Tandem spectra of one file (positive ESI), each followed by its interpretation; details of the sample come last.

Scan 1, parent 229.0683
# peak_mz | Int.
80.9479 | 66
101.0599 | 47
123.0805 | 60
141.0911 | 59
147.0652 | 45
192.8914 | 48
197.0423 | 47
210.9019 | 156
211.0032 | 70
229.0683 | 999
Ion formula C8H14NaO6+; adduct and structure open. This scan alone may not settle the call. tR 5.1 min.

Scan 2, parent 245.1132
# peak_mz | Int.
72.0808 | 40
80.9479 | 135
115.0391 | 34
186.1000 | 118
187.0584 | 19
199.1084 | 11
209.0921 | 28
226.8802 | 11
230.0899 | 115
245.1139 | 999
Ion formula C10H17N2O5+; adduct and structure open. Confidence 0.99. tR 5.2 min.
Assigned peaks: 72.0808 C4H10N+ | 115.0391 C5H7O3+ | 199.1084 C9H15N2O3+ | 209.0921 C10H13N2O3+ | 230.0899 C9H14N2O5+• | 245.1139 C10H17N2O5+ precursor

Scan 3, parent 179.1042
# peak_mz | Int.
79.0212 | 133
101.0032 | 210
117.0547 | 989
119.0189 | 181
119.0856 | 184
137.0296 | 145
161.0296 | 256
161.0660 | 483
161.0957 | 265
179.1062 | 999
Ion C11H15O2+, likely [M+H]+ of C11H14O2; structure open. tR 5.2 min.

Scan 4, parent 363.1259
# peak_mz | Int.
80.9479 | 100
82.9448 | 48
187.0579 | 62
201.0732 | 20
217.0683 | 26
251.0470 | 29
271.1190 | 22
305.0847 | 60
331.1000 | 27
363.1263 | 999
Ion C13H24NaO10+, likely [M+Na]+ of C13H24O10; structure open. tR 5.2 min.

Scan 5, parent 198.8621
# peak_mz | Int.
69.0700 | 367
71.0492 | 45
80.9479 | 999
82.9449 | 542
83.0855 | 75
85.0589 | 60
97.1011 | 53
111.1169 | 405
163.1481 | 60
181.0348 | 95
Unassigned. tR 5.2 min.

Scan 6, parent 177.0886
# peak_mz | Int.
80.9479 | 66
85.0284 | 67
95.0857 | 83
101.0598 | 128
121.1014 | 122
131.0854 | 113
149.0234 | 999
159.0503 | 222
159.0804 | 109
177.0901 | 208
Ion formula C9H14NaO2+; adduct and structure open. Another ion of the same compound would help confirm this. tR 5.2 min.

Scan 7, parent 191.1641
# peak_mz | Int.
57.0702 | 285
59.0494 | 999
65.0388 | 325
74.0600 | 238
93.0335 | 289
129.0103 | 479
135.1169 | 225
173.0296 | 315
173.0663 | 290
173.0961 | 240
Ion C10H23O3+, likely [M+H]+ of C10H22O3; structure open. tR 5.2 min.

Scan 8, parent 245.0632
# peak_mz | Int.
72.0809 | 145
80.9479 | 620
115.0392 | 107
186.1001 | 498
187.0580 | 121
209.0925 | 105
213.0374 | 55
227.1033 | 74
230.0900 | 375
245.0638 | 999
Low-mass fragments fit 115.0392 C5H7O3+. tR 5.2 min.

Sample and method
Source given for the study: environmental samples
Study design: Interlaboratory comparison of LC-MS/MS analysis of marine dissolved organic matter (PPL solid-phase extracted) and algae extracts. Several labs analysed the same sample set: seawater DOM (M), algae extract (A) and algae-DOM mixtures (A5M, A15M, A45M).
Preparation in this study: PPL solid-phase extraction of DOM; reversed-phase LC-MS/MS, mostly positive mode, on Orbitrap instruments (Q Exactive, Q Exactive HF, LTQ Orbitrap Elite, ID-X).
Method: laboratory 24
Extract: PPL solid-phase extraction
Material: algae extract 5% in marine DOM
Project: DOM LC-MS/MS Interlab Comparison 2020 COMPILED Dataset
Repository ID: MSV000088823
